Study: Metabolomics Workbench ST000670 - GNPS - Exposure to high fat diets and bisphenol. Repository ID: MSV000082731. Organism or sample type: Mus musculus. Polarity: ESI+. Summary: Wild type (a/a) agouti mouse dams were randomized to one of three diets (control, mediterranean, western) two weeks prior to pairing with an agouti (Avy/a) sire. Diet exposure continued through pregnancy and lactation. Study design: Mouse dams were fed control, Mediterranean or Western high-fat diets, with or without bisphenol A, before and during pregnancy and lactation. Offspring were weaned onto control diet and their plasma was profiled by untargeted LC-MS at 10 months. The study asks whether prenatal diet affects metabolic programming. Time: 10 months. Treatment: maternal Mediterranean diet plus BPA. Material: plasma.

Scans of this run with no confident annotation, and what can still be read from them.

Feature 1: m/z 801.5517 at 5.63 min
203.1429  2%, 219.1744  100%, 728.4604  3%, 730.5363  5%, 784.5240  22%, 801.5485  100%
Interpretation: [M+NH4]+ of C48H69N3O6; best candidate, uncertain: Irganox 3114, CC(C)(C)c1cc(Cn2c(=O)n(Cc3cc(C(C)(C)C)c(O)c(C(C)(C)C)c3)c(=O)n(Cc3cc(C(C)(C)C)c(O)c(C(C)(C)C)c3)c2=O)cc(C(C)(C)C)c1O. Likely class: Benzene and substituted derivatives.
Possible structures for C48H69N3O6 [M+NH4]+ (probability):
- Irganox 3114, CC(C)(C)c1cc(Cn2c(=O)n(Cc3cc(C(C)(C)C)c(O)c(C(C)(C)C)c3)c(=O)n(Cc3cc(C(C)(C)C)c(O)c(C(C)(C)C)c3)c2=O)cc(C(C)(C)C)c1O 0.65
- none of these 0.35
Peak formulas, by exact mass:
- 801.5485 C48H73N4O6+ (precursor)
- 784.5240 C48H70N3O6+ loss of NH3
- 730.5363 C47H72NO5+ loss of CHN3O
- 219.1744 C15H23O+

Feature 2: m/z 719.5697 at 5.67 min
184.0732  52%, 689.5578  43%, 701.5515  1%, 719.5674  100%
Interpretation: Ion C39H80N2O7P+, likely [M+H]+ of C39H79N2O7P; structure open.
Peak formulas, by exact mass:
- 719.5674 C39H80N2O7P+ (precursor)
- 689.5578 C38H78N2O6P+ loss of CH2O
- 184.0732 C5H15NO4P+

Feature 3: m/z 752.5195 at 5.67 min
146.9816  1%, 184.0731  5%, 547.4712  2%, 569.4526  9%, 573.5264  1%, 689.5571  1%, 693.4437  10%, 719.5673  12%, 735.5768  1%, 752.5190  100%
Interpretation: Best ion formula, uncertain: C40H76NNaO8P+. Likely class: Glycerophospholipids.
Peak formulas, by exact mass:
- 752.5190 C40H76NNaO8P+ (precursor)
- 693.4437 C37H67NaO8P+ loss of C3H9N
- 146.9816 C2H5NaO4P+

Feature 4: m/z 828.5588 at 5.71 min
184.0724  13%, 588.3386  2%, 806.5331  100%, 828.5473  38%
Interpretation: Best ion formula, uncertain: C48H79NO8P+. A better scan would help confirm this. Much of the strong signal is not assigned to this ion.

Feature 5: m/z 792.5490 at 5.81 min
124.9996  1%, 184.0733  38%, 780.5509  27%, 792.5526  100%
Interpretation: Best ion formula, uncertain: C45H79NO8P+. A better scan would help confirm this.
Peak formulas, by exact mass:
- 792.5526 C45H79NO8P+ (precursor)
- 184.0733 C5H15NO4P+

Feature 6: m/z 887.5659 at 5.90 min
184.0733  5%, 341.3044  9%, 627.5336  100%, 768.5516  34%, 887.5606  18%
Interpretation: Ion C47H84O13P+, likely [M+H]+ of C47H83O13P; structure open. Likely class: Glycerophospholipids.
Peak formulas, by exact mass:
- 887.5606 C47H84O13P+ (precursor)
- 627.5336 C41H71O4+
- 341.3044 C21H41O3+

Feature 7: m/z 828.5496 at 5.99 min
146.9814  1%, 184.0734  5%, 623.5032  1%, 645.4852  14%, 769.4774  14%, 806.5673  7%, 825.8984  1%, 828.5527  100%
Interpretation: Ion C46H80NNaO8P+, likely [M+Na]+ of C46H80NO8P; structure open. Likely class: Glycerophospholipids.
Peak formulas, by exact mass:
- 828.5527 C46H80NNaO8P+ (precursor)
- 769.4774 C43H71NaO8P+ loss of C3H9N
- 146.9814 C2H5NaO4P+

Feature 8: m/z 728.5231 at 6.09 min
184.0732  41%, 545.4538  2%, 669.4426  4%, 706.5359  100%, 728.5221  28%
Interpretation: Composition C38H76NNaO8P+; not identified further. This ion alone may not settle the call. Much of the strong signal is not assigned to this ion.

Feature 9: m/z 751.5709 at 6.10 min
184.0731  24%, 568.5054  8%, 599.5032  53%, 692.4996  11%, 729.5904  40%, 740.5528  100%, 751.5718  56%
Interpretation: Composition C41H81N2NaO6P+; not identified further.

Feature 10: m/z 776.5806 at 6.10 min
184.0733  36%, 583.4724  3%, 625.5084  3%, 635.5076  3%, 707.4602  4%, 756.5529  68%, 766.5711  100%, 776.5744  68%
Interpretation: Best ion formula, uncertain: C42H83NO9P+. A better scan would help confirm this.

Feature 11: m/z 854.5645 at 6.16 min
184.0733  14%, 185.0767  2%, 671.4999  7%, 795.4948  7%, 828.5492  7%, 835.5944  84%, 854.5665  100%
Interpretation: Best ion formula, uncertain: C50H81NO8P+. A better scan would help confirm this.

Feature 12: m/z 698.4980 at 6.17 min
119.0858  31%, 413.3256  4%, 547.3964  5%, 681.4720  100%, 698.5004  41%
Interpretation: Best ion formula, uncertain: C42H68NO7+.
Possible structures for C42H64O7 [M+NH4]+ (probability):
- CCCCCCCCCCCCCCCCCC(=O)OCC(O)C1OC(c2ccc(C)c(C)c2)OC2COC(c3ccc(C)c(C)c3)OC21 0.14
- none of these 0.86
Peak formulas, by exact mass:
- 698.5004 C42H68NO7+ (precursor)
- 681.4720 C42H65O7+ loss of NH3
- 547.3964 C33H55O6+ loss of C9H13NO
- 119.0858 C9H11+

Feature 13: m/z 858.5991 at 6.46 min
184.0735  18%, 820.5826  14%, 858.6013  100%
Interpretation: Ion C50H85NO8P+, likely [M+H]+ of C50H84NO8P; structure open. Likely class: Glycerophospholipids.
Peak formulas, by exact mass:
- 858.6013 C50H85NO8P+ (precursor)
- 820.5826 C47H83NO8P+ loss of C3H2
- 184.0735 C5H15NO4P+

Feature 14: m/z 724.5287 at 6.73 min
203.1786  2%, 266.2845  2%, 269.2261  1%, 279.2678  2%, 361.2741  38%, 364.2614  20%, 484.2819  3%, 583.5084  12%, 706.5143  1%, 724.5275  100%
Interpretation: A weak lead: PE O-36:5, C41H74NO7P, [M+H]+.
Peak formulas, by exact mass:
- 724.5275 C41H75NO7P+ (precursor)
- 583.5084 C39H67O3+ loss of C2H8NO4P
- 484.2819 C25H43NO6P+
- 361.2741 C23H37O3+
- 279.2678 C19H35O+
- 266.2845 C18H36N+
- 203.1786 C15H23+

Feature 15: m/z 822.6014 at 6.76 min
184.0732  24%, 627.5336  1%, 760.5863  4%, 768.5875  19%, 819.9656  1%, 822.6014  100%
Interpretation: Best ion formula, uncertain: C47H85NO8P+. Likely class: Glycerophospholipids.
Peak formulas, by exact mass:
- 822.6014 C47H85NO8P+ (precursor)
- 768.5875 C44H83NO7P+ loss of C3H2O
- 184.0732 C5H15NO4P+

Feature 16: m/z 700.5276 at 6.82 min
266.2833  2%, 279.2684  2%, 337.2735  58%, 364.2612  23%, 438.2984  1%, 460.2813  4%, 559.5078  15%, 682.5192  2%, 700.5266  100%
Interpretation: A weak lead: PE O-34:3, C39H74NO7P, [M+H]+.
Peak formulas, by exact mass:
- 700.5266 C39H75NO7P+ (precursor)
- 559.5078 C37H67O3+ loss of C2H8NO4P
- 460.2813 C23H43NO6P+
- 337.2735 C21H37O3+

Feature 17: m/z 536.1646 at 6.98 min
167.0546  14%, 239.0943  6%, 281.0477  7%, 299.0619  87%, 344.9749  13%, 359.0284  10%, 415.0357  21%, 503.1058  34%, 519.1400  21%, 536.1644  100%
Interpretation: Likely siloxane background ion.

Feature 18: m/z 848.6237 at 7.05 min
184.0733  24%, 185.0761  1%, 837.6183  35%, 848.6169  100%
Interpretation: Best ion formula, uncertain: C49H87NO8P+. A better scan would help confirm this.

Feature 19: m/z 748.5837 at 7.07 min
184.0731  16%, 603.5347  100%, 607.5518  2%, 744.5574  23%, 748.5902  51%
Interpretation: A weak lead: PC 33:0, C41H82NO8P, [M+H]+. A better scan would help confirm this.
Peak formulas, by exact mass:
- 748.5902 C41H83NO8P+ (precursor)
- 603.5347 C39H71O4+ loss of C2H12NO4P
- 184.0731 C5H15NO4P+

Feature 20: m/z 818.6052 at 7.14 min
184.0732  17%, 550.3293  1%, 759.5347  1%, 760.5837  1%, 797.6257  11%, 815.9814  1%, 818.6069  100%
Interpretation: Ion C48H85NO7P+, likely [M+H]+ of C48H84NO7P; structure open.
Peak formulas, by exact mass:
- 818.6069 C48H85NO7P+ (precursor)
- 184.0732 C5H15NO4P+

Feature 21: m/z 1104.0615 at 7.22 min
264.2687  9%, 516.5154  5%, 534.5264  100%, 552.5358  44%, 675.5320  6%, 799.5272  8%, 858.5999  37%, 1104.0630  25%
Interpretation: Best ion formula, uncertain: C70H139N2O6+. Much of the strong signal is not assigned to this ion.

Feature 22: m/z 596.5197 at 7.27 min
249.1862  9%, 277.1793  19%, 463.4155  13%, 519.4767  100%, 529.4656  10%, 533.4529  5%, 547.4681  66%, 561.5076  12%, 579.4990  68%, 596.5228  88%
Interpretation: Best ion formula, uncertain: C36H70NO5+.
Peak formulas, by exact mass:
- 596.5228 C36H70NO5+ (precursor)
- 579.4990 C36H67O5+ loss of NH3
- 547.4681 C35H63O4+ loss of CH7NO
- 533.4529 C34H61O4+ loss of C2H9NO
- 529.4656 C35H61O3+ loss of CH9NO2
- 519.4767 C34H63O3+ loss of C2H7NO2
- 463.4155 C30H55O3+ loss of C6H15NO2
- 277.1793 C17H25O3+
- 249.1862 C16H25O2+

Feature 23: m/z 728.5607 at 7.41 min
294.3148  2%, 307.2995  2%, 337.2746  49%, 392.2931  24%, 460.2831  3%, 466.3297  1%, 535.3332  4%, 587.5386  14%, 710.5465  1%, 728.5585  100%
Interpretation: A weak lead: PE O-36:3, C41H78NO7P, [M+H]+.
Peak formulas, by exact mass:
- 728.5585 C41H79NO7P+ (precursor)
- 587.5386 C39H71O3+ loss of C2H8NO4P
- 460.2831 C23H43NO6P+
- 337.2746 C21H37O3+
- 307.2995 C21H39O+

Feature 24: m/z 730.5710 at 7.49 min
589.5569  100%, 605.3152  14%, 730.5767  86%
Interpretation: Best ion formula, uncertain: C41H81NO7P+. Likely class: Glycerophospholipids.
Peak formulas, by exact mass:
- 730.5767 C41H81NO7P+ (precursor)
- 589.5569 C39H73O3+ loss of C2H8NO4P

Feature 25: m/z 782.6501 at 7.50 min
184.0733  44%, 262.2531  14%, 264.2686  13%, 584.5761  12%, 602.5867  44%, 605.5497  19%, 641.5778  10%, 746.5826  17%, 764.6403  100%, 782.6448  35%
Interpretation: Mass differences fit H2O to 764.6403, C6H12O6 to 602.5867.

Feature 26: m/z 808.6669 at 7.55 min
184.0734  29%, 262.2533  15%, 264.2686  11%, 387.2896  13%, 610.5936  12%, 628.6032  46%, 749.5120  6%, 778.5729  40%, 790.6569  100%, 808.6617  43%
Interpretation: A weak lead: HexCer 42:3;O2, C48H89NO8, [M+H]+.
Peak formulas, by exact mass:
- 808.6617 C48H90NO8+ (precursor)
- 790.6569 C48H88NO7+ loss of H2O
- 628.6032 C42H78NO2+ loss of C6H12O6
- 610.5936 C42H76NO+ loss of C6H14O7
- 387.2896 C25H39O3+
- 264.2686 C18H34N+
- 262.2533 C18H32N+

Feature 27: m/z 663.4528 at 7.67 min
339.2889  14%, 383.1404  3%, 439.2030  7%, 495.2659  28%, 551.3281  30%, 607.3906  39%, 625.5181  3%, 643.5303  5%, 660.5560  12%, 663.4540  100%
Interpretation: [M+H]+ of C42H63O4P, probably Tris(2,4-di-tert-butylphenyl)phosphate, CC(C)(C)c1ccc(OP(=O)(Oc2ccc(C(C)(C)C)cc2C(C)(C)C)Oc2ccc(C(C)(C)C)cc2C(C)(C)C)c(C(C)(C)C)c1. Likely class: Organic phosphoric acids and derivatives.
Possible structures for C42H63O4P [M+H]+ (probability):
- Tris(2,4-di-tert-butylphenyl)phosphate, CC(C)(C)c1ccc(OP(=O)(Oc2ccc(C(C)(C)C)cc2C(C)(C)C)Oc2ccc(C(C)(C)C)cc2C(C)(C)C)c(C(C)(C)C)c1 0.76
- tris(3,5-ditert-butylphenyl) phosphate, CC(C)(C)c1cc(OP(=O)(Oc2cc(C(C)(C)C)cc(C(C)(C)C)c2)Oc2cc(C(C)(C)C)cc(C(C)(C)C)c2)cc(C(C)(C)C)c1 0.04
- none of these 0.20
Peak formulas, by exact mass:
- 663.4540 C42H64O4P+ (precursor)
- 607.3906 C38H56O4P+ loss of C4H8
- 551.3281 C34H48O4P+ loss of C8H16
- 495.2659 C30H40O4P+ loss of C12H24
- 439.2030 C26H32O4P+
- 383.1404 C22H24O4P+

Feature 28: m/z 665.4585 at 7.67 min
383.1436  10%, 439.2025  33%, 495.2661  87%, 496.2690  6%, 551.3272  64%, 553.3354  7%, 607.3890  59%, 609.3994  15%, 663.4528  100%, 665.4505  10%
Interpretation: [M+H]+ of C42H63O4P; best candidate, uncertain: Tris(2,4-di-tert-butylphenyl)phosphate, CC(C)(C)c1ccc(OP(=O)(Oc2ccc(C(C)(C)C)cc2C(C)(C)C)Oc2ccc(C(C)(C)C)cc2C(C)(C)C)c(C(C)(C)C)c1. What was isolated is the M+2 isotope of that ion.

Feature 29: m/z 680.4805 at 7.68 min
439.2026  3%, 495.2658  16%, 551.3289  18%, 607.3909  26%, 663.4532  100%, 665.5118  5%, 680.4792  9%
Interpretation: [M+NH4]+ of C42H63O4P, probably Tris(2,4-di-tert-butylphenyl)phosphate, CC(C)(C)c1ccc(OP(=O)(Oc2ccc(C(C)(C)C)cc2C(C)(C)C)Oc2ccc(C(C)(C)C)cc2C(C)(C)C)c(C(C)(C)C)c1. Likely class: Organic phosphoric acids and derivatives.
Possible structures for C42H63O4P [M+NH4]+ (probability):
- Tris(2,4-di-tert-butylphenyl)phosphate, CC(C)(C)c1ccc(OP(=O)(Oc2ccc(C(C)(C)C)cc2C(C)(C)C)Oc2ccc(C(C)(C)C)cc2C(C)(C)C)c(C(C)(C)C)c1 0.73
- tris(3,5-ditert-butylphenyl) phosphate, CC(C)(C)c1cc(OP(=O)(Oc2cc(C(C)(C)C)cc(C(C)(C)C)c2)Oc2cc(C(C)(C)C)cc(C(C)(C)C)c2)cc(C(C)(C)C)c1 0.04
- none of these 0.23
Peak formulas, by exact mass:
- 680.4792 C42H67NO4P+ (precursor)
- 663.4532 C42H64O4P+ loss of NH3
- 607.3909 C38H56O4P+ loss of C4H11N
- 551.3289 C34H48O4P+ loss of C8H19N
- 495.2658 C30H40O4P+ loss of C12H27N

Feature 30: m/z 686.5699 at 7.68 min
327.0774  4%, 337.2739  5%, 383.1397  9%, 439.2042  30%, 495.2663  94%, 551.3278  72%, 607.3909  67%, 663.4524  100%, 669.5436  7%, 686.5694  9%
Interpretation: Best ion formula, uncertain: C43H76NO5+. Much of the strong signal is not assigned to this ion.
